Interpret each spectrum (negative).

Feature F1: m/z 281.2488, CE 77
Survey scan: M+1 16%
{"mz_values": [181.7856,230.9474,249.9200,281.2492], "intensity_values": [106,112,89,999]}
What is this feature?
Ion formula C18H33O2-; adduct and structure open. RT = 13.1 min

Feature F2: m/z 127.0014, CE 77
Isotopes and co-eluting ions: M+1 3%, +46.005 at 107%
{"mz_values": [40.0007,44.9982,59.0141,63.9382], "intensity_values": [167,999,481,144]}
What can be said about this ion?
Reads as salt cluster ion (C3H4O4Na-). A better scan would help confirm this. Estimated probability 0.95. RT = 13.0 min

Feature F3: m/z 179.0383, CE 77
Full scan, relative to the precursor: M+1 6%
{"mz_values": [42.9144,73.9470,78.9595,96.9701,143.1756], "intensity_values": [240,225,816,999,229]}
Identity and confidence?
Likely inorganic or metal-containing ion. Estimated probability 0.65. RT = 13.0 min

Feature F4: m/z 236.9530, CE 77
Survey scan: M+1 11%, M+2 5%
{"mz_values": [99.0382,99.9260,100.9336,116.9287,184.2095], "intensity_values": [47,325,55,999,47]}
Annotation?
Likely inorganic or metal-containing ion. A better scan would help confirm this. Estimated probability 0.78. RT = 13.0 min

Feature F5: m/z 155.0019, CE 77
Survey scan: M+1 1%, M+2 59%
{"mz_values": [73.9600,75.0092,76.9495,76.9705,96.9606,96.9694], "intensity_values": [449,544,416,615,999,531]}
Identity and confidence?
Likely inorganic or metal-containing ion. Estimated probability 0.80. RT = 13.0 min

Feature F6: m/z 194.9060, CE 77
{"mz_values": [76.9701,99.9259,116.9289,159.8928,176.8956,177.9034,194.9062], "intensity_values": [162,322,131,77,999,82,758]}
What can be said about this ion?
Likely inorganic or metal-containing ion. Estimated probability 0.80. RT = 13.0 min

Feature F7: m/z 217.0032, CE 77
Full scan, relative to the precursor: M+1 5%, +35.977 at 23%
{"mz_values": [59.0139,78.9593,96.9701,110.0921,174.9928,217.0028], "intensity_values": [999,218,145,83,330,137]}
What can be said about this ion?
Neutral losses: C2H2O to 174.9928. Formula candidates: C4H11O6P2- (score 0.44, explains 89%). RT = 13.0 min

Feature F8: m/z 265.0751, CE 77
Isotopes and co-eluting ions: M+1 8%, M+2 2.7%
{"mz_values": [59.0140,59.0793,65.9321,121.0576,126.0088], "intensity_values": [999,235,218,225,238], "assignment": ["C2H3O2-","","","",""]}
Which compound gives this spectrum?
Tentative composition C10H17O6S-. A better scan would help confirm this. Estimated probability 0.87. RT = 13.0 min

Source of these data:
Source: Escherichia coli
MS platform: Thermo Orbitrap Exploris 240
Treatment: untreated growth control
Strain: clinical isolate
Material: bacterial cell pellet
Time: 4 h
Title: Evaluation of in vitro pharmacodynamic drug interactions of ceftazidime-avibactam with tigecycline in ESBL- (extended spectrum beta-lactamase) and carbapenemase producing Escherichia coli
